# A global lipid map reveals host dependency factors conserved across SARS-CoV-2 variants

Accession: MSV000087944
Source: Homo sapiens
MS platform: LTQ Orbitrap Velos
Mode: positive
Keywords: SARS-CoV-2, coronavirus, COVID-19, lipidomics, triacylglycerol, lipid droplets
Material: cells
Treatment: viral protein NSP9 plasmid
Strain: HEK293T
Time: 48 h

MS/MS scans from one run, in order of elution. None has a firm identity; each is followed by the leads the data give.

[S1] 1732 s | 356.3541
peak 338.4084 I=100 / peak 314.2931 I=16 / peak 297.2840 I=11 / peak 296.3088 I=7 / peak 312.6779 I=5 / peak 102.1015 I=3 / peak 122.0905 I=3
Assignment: Ion formula C22H46NO2+; adduct and structure open. Some main peaks are unassigned, so the spectrum may be mixed.

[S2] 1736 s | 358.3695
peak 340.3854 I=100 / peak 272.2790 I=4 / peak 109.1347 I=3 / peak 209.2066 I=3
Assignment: Tentative composition C22H48NO2+.

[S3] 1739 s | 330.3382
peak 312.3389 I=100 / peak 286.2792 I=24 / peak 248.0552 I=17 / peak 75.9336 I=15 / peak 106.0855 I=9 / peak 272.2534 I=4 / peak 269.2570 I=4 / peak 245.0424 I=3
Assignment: Tentative composition C20H44NO2+. Some main peaks are unassigned, so the spectrum may be mixed.

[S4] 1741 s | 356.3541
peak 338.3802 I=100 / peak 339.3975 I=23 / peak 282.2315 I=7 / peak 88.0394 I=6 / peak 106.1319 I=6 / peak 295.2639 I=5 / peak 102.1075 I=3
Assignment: Ion formula C22H46NO2+; adduct and structure open. Some main peaks are unassigned, so the spectrum may be mixed.

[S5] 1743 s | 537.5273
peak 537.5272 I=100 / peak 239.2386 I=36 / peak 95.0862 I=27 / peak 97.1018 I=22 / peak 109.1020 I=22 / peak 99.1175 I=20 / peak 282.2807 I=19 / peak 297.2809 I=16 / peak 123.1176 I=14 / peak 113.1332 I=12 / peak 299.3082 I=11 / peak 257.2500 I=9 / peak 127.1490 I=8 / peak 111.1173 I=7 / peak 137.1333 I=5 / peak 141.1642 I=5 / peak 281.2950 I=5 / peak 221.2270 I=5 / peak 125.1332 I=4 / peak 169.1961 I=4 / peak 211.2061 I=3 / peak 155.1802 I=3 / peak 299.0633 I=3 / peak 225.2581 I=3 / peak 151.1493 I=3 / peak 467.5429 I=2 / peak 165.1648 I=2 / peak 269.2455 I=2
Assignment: Formula candidates: C35H69O3+, score 0.72. If right, neutral C35H68O3, [M+H]+. If C35H69O3+: fragments: 297.2809 C19H37O2+, 239.2386 C16H31O+, 225.2581 C16H33+, 221.2270 C16H29+, 211.2061 C14H27O+, 169.1961 C12H25+, 165.1648 C12H21+, 155.1802 C11H23+, 151.1493 C11H19+, 141.1642 C10H21+, 137.1333 C10H17+, 127.1490 C9H19+, 125.1332 C9H17+, 123.1176 C9H15+, 113.1332 C8H17+, 111.1173 C8H15+, 109.1020 C8H13+, 99.1175 C7H15+, 97.1018 C7H13+, 95.0862 C7H11+. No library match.

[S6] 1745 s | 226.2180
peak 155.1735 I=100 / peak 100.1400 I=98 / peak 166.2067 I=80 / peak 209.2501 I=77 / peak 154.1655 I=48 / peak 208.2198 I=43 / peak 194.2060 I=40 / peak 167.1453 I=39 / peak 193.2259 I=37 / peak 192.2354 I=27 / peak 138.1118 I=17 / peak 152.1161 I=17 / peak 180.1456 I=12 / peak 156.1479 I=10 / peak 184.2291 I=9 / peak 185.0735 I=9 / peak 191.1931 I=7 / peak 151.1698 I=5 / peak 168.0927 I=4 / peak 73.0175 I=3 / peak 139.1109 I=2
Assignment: Tentative composition C14H28NO+. A better scan would help confirm this. Some main peaks are unassigned, so the spectrum may be mixed.

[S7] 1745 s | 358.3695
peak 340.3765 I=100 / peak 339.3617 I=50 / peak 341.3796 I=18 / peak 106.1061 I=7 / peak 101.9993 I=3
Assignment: Tentative composition C22H48NO2+.

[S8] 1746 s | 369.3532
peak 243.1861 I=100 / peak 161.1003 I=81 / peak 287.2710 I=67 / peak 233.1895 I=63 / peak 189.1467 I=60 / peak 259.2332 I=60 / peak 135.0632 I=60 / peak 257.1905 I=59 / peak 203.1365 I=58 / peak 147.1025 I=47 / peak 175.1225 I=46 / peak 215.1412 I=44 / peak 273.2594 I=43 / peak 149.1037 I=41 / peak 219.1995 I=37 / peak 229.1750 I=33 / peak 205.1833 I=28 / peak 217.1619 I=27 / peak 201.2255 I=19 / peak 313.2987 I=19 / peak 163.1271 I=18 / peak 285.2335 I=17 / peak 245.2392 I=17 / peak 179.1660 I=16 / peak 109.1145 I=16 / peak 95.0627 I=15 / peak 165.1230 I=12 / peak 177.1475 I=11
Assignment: Ion formula C27H45+; adduct and structure open. A better scan would help confirm this. Some main peaks are unassigned, so the spectrum may be mixed.

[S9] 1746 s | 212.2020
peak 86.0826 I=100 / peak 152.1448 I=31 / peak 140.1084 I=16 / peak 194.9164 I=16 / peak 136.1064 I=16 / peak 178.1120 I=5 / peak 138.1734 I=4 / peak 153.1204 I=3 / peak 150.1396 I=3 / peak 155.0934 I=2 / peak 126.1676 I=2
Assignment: C13H26NO+; most likely C13H25NO as [M+H]+. No structure assigned. Some main peaks are unassigned, so the spectrum may be mixed.

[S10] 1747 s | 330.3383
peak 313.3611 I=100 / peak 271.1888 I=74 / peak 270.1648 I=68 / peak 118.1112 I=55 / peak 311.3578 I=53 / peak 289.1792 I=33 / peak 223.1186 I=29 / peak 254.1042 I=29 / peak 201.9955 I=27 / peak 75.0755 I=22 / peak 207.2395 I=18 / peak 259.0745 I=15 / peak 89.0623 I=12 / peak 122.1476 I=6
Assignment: Tentative composition C20H44NO2+. Some main peaks are unassigned, so the spectrum may be mixed.

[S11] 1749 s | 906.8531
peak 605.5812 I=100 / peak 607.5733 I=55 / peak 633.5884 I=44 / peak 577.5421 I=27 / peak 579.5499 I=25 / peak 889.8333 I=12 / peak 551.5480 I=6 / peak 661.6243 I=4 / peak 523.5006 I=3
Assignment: Ion formula C57H112NO6+; adduct and structure open. A better scan would help confirm this.

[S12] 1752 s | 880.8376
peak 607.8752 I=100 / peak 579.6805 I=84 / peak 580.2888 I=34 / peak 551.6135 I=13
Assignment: Ion formula C55H110NO6+; adduct and structure open. Some main peaks are unassigned, so the spectrum may be mixed.

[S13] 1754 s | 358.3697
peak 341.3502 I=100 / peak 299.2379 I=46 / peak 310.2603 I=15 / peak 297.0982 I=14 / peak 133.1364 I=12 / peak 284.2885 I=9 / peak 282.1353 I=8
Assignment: Ion formula C22H48NO2+; adduct and structure open.

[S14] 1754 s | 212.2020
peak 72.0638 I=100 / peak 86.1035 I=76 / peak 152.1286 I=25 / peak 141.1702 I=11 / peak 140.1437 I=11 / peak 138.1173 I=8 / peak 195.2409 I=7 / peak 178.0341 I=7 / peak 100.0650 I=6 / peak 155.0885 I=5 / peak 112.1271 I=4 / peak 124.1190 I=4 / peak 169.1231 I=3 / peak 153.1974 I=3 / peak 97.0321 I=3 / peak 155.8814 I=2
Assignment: Tentative composition C13H26NO+. A better scan would help confirm this. Some main peaks are unassigned, so the spectrum may be mixed.

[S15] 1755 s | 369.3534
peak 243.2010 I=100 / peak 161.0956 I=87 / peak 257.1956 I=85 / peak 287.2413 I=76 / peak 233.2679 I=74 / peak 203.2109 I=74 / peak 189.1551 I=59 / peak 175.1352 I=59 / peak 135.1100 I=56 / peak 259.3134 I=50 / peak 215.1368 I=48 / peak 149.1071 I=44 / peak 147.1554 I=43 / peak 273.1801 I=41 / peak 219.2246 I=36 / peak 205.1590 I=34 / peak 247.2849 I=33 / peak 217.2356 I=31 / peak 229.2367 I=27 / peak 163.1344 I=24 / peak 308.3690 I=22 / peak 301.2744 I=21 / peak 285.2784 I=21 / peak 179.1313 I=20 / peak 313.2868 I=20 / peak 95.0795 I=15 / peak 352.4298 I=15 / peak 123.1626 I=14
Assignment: Ion formula C27H45+; adduct and structure open. A better scan would help confirm this. Some main peaks are unassigned, so the spectrum may be mixed.

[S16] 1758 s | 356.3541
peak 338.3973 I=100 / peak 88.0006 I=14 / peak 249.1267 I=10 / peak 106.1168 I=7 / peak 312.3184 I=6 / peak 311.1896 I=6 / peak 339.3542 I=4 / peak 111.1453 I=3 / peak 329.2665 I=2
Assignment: Ion formula C22H46NO2+; adduct and structure open. Some main peaks are unassigned, so the spectrum may be mixed.

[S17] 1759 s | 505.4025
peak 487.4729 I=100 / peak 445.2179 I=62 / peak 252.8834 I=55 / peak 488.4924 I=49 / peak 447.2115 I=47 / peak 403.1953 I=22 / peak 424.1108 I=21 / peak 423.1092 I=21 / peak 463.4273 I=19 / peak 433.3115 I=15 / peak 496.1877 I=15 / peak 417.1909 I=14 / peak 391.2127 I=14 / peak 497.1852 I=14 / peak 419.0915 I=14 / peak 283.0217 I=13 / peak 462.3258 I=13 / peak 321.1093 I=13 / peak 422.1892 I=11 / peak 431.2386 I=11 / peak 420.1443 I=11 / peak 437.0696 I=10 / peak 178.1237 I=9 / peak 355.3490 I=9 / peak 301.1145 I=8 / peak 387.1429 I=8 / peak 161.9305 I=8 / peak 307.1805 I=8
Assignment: Tentative composition C30H53N2O4+. A better scan would help confirm this. Some main peaks are unassigned, so the spectrum may be mixed.

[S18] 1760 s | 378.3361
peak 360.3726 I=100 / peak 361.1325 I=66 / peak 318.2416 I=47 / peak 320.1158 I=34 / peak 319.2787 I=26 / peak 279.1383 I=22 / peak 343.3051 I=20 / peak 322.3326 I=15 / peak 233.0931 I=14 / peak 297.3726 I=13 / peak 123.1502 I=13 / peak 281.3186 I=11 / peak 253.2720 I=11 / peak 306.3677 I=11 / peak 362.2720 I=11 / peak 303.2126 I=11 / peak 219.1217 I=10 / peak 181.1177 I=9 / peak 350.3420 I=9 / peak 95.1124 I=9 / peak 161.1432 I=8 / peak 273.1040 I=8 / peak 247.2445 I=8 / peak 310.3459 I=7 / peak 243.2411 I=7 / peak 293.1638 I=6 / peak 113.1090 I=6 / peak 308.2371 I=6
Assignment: Tentative composition C22H45NNaO2+. This ion alone may not settle the call. Some main peaks are unassigned, so the spectrum may be mixed.

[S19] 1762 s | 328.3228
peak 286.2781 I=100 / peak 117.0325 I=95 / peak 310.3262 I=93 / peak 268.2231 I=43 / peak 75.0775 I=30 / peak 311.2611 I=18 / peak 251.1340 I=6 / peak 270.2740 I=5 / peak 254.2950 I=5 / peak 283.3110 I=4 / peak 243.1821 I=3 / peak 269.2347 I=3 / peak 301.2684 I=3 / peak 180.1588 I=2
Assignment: Ion formula C20H42NO2+; adduct and structure open. Some main peaks are unassigned, so the spectrum may be mixed.
